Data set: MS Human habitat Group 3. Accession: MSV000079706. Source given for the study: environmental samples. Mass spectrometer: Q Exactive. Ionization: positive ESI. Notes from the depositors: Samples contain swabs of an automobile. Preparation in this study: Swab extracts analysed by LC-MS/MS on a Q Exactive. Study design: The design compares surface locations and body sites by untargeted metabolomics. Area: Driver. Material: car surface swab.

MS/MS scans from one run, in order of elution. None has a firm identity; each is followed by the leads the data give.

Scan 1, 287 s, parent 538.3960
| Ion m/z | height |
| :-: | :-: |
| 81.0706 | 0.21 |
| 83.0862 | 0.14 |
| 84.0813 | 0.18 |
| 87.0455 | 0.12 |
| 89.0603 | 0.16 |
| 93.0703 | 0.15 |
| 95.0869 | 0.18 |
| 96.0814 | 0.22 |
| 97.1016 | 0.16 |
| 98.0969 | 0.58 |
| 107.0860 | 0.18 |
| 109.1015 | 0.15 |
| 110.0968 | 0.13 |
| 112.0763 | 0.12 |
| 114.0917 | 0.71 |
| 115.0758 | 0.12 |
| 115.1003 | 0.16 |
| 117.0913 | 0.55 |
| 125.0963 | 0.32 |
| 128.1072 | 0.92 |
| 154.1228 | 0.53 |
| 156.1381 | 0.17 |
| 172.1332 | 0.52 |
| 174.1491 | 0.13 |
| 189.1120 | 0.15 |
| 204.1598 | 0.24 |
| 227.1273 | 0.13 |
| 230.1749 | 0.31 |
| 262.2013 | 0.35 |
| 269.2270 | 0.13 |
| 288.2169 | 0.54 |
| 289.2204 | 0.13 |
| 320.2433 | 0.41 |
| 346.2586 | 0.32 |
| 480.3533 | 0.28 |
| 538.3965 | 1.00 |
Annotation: Fragments with one fitting formula: 174.1491 C9H20NO2+, 172.1332 C9H18NO2+, 154.1228 C9H16NO+, 128.1072 C7H14NO+, 125.0963 C8H13O+, 117.0913 C6H13O2+, 115.0758 C6H11O2+, 114.0917 C6H12NO+, 112.0763 C6H10NO+, 110.0968 C7H12N+, 109.1015 C8H13+, 107.0860 C8H11+, 98.0969 C6H12N+, 97.1016 C7H13+, 96.0814 C6H10N+, 93.0703 C7H9+, 89.0603 C4H9O2+, 84.0813 C5H10N+, 83.0862 C6H11+, 81.0706 C6H9+. Often a marker: 89.0603 (polyethylene glycol unit), 84.0813 (lysine or pipecolate immonium); isomers are possible. Ranked ion formulas (unconfirmed): C27H56NO9+ (96% of fragment height).

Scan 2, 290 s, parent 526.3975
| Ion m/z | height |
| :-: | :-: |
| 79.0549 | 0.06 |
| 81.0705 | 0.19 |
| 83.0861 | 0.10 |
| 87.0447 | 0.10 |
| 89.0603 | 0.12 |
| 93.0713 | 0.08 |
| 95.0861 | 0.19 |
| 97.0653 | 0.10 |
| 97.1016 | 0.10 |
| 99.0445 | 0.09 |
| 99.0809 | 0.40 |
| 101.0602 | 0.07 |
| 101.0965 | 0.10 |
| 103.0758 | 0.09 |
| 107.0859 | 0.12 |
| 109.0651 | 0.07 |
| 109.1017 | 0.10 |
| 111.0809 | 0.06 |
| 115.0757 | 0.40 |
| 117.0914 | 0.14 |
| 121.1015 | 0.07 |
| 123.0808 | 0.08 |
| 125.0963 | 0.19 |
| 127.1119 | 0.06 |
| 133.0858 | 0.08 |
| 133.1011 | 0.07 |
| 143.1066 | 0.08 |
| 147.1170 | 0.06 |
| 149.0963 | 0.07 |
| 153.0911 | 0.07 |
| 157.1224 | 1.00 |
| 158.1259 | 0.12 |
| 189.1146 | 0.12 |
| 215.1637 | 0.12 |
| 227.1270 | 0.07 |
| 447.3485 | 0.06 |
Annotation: Fragments with one fitting formula: 157.1224 C9H17O2+, 149.0963 C10H13O+, 147.1170 C11H15+, 143.1066 C8H15O2+, 133.1011 C10H13+, 133.0858 C6H13O3+, 127.1119 C8H15O+, 125.0963 C8H13O+, 123.0808 C8H11O+, 121.1015 C9H13+, 117.0914 C6H13O2+, 115.0757 C6H11O2+, 111.0809 C7H11O+, 109.1017 C8H13+, 109.0651 C7H9O+, 107.0859 C8H11+, 103.0758 C5H11O2+, 101.0965 C6H13O+, 101.0602 C5H9O2+, 99.0809 C6H11O+, 99.0445 C5H7O2+, 97.1016 C7H13+, 97.0653 C6H9O+, 95.0861 C7H11+, 89.0603 C4H9O2+, 87.0447 C4H7O2+, 83.0861 C6H11+, 81.0705 C6H9+, 79.0549 C6H7+.

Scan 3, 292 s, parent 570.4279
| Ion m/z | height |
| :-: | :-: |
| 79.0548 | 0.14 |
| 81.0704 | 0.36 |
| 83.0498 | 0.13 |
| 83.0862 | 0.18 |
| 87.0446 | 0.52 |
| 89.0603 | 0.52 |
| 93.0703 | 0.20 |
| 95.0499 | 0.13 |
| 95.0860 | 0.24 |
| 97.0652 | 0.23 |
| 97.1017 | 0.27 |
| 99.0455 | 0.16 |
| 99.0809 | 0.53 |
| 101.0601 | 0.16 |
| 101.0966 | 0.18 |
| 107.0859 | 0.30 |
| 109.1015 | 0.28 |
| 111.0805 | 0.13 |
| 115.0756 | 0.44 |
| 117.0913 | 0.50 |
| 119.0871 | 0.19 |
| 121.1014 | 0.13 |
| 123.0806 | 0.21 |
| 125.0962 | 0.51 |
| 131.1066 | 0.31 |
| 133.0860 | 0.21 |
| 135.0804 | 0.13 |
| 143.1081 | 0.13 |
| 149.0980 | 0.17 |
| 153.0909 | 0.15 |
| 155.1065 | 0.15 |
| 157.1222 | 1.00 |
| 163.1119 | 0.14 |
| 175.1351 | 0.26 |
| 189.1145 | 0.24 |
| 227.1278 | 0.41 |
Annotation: Fragments with one fitting formula: 163.1119 C11H15O+, 157.1222 C9H17O2+, 135.0804 C9H11O+, 133.0860 C6H13O3+, 131.1066 C7H15O2+, 125.0962 C8H13O+, 123.0806 C8H11O+, 121.1014 C9H13+, 117.0913 C6H13O2+, 115.0756 C6H11O2+, 111.0805 C7H11O+, 109.1015 C8H13+, 107.0859 C8H11+, 101.0966 C6H13O+, 101.0601 C5H9O2+, 99.0809 C6H11O+, 97.1017 C7H13+, 97.0652 C6H9O+, 95.0860 C7H11+, 95.0499 C6H7O+, 93.0703 C7H9+, 89.0603 C4H9O2+, 87.0446 C4H7O2+, 83.0862 C6H11+, 83.0498 C5H7O+, 81.0704 C6H9+, 79.0548 C6H7+. Often a marker: 133.0860 (polyethylene glycol unit), 89.0603 (polyethylene glycol unit); isomers are possible.

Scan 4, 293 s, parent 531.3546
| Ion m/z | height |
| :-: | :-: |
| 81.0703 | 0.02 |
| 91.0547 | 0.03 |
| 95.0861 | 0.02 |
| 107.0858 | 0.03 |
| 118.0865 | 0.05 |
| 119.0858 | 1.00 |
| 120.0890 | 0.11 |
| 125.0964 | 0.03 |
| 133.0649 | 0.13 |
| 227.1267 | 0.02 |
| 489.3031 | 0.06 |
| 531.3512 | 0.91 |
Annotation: Fragments with one fitting formula: 119.0858 C9H11+, 118.0865 C5H12NO2+.

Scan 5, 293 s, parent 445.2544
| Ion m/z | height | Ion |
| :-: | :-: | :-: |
| 79.0555 | 0.05 |  |
| 81.0706 | 0.12 | C6H9+ |
| 83.0504 | 0.05 |  |
| 85.0656 | 0.05 | C5H9O+ |
| 93.0705 | 0.09 | C7H9+ |
| 95.0859 | 0.11 | C7H11+ |
| 97.0653 | 0.06 | C6H9O+ |
| 97.1016 | 0.05 | C7H13+ |
| 99.0446 | 0.08 | C5H7O2+ |
| 101.0600 | 0.07 | C5H9O2+ |
| 105.0703 | 0.06 | C8H9+ |
| 107.0859 | 0.14 | C8H11+ |
| 109.0652 | 0.07 | C7H9O+ |
| 109.1015 | 0.11 | C8H13+ |
| 117.0924 | 0.05 |  |
| 119.0858 | 0.33 | C9H11+ |
| 121.1013 | 0.08 | C9H13+ |
| 123.0808 | 0.06 | C8H11O+ |
| 123.1170 | 0.08 | C9H15+ |
| 125.0963 | 0.09 | C8H13O+ |
| 133.0650 | 0.06 | C9H9O+ |
| 133.1012 | 0.08 | C10H13+ |
| 135.0806 | 0.11 | C9H11O+ |
| 135.1169 | 0.05 | C10H15+ |
| 137.1326 | 0.07 | C10H17+ |
| 141.0158 | 0.18 | C4H6NaO4+ |
| 147.1187 | 0.06 |  |
| 149.0963 | 0.06 | C10H13O+ |
| 159.1166 | 0.05 | C12H15+ |
| 173.1348 | 0.06 |  |
| 269.2272 | 0.12 | C20H29+ |
| 409.2345 | 0.50 |  |
| 410.2369 | 0.18 |  |
| 427.2448 | 0.40 | C24H36NaO5+ loss of H2O |
| 428.2478 | 0.11 |  |
| 445.2556 | 1.00 | C24H38NaO6+ (precursor) |
Annotation: Best ion formula, uncertain: C24H38NaO6+. This ion alone may not settle the call. (p = 0.51)

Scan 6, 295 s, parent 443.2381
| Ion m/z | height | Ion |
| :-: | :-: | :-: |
| 81.0705 | 0.02 | C6H9+ |
| 83.0861 | 0.01 | C6H11+ |
| 93.0703 | 0.02 | C7H9+ |
| 95.0860 | 0.03 | C7H11+ |
| 97.0651 | 0.01 | C6H9O+ |
| 97.1016 | 0.02 | C7H13+ |
| 99.0444 | 0.02 | C5H7O2+ |
| 101.0602 | 0.01 | C5H9O2+ |
| 105.0704 | 0.01 | C8H9+ |
| 107.0858 | 0.02 | C8H11+ |
| 109.0651 | 0.01 | C7H9O+ |
| 109.1015 | 0.02 | C8H13+ |
| 119.0857 | 0.02 | C9H11+ |
| 121.1012 | 0.01 | C9H13+ |
| 123.0806 | 0.01 | C8H11O+ |
| 123.1170 | 0.02 | C9H15+ |
| 125.0962 | 0.02 | C8H13O+ |
| 131.0858 | 0.01 | C10H11+ |
| 133.1013 | 0.02 | C10H13+ |
| 135.1166 | 0.01 | C10H15+ |
| 141.0158 | 0.07 | C4H6NaO4+ |
| 145.1011 | 0.01 | C11H13+ |
| 147.1169 | 0.01 | C11H15+ |
| 159.1169 | 0.01 | C12H15+ |
| 173.1349 | 0.01 |  |
| 187.1144 | 0.01 |  |
| 269.2264 | 0.04 | C20H29+ |
| 323.2591 | 0.02 | C20H35O3+ |
| 325.2136 | 0.04 | C20H30NaO2+ |
| 326.2163 | 0.01 |  |
| 343.2245 | 0.05 | C20H32NaO3+ |
| 344.2276 | 0.02 |  |
| 409.2344 | 0.17 |  |
| 425.2290 | 0.03 | C24H34NaO5+ loss of H2O |
| 427.2457 | 0.05 |  |
| 443.2401 | 1.00 | C24H36NaO6+ (precursor) |
Annotation: C24H36NaO6+; most likely C24H36O6 as [M+Na]+. No structure assigned. This ion alone may not settle the call. (p = 0.73)

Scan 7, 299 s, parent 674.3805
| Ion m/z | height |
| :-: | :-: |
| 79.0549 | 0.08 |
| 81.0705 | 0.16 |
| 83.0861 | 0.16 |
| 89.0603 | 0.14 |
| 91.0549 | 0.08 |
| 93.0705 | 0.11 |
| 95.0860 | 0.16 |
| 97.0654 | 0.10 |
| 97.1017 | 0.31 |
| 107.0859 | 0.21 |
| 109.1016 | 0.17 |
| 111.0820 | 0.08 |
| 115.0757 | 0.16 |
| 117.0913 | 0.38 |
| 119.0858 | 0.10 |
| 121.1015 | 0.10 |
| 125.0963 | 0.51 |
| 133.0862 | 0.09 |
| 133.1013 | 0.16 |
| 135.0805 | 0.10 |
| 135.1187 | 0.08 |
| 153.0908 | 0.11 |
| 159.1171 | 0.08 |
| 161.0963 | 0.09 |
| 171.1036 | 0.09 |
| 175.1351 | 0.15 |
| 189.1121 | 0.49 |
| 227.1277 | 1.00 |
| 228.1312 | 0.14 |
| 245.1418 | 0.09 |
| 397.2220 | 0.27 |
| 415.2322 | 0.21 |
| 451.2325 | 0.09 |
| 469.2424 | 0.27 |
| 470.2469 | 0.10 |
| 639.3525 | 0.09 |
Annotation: Fragments with one fitting formula: 159.1171 C12H15+, 135.0805 C9H11O+, 133.1013 C10H13+, 133.0862 C6H13O3+, 125.0963 C8H13O+, 121.1015 C9H13+, 119.0858 C9H11+, 117.0913 C6H13O2+, 115.0757 C6H11O2+, 109.1016 C8H13+, 107.0859 C8H11+, 97.1017 C7H13+, 97.0654 C6H9O+, 95.0860 C7H11+, 93.0705 C7H9+, 91.0549 C7H7+, 89.0603 C4H9O2+, 83.0861 C6H11+, 81.0705 C6H9+, 79.0549 C6H7+.

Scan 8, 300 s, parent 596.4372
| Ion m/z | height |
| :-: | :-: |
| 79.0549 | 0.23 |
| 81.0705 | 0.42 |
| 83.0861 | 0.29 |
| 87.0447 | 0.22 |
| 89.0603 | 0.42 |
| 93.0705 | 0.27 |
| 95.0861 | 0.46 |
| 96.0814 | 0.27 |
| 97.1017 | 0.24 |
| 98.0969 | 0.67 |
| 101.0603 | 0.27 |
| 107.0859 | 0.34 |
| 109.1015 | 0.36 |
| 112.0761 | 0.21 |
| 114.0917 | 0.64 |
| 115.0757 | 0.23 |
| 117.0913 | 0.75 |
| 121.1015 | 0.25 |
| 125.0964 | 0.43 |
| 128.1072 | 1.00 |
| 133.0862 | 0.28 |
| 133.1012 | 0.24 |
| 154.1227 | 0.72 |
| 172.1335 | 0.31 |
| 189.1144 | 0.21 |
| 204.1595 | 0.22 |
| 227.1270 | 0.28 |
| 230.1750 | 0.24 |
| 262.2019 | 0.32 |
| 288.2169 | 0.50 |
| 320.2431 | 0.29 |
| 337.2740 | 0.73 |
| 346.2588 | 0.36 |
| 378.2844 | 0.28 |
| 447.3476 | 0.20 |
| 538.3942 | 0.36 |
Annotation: Ranked ion formulas (unconfirmed): C30H62NO10+ (94% of fragment height). Under C30H62NO10+: fragments: 538.3942 C27H56NO9+, 447.3476 C28H47O4+, 378.2844 C19H40NO6+, 346.2588 C18H36NO5+, 320.2431 C16H34NO5+, 288.2169 C15H30NO4+, 262.2019 C13H28NO4+, 230.1750 C12H24NO3+, 227.1270 C12H19O4+, 204.1595 C10H22NO3+, 172.1335 C9H18NO2+, 154.1227 C9H16NO+, 133.1012 C10H13+, 133.0862 C6H13O3+, 125.0964 C8H13O+, 121.1015 C9H13+, 117.0913 C6H13O2+, 115.0757 C6H11O2+, 109.1015 C8H13+, 107.0859 C8H11+, 101.0603 C5H9O2+, 97.1017 C7H13+, 95.0861 C7H11+, 93.0705 C7H9+, 89.0603 C4H9O2+, 87.0447 C4H7O2+, 83.0861 C6H11+, 81.0705 C6H9+, 79.0549 C6H7+.
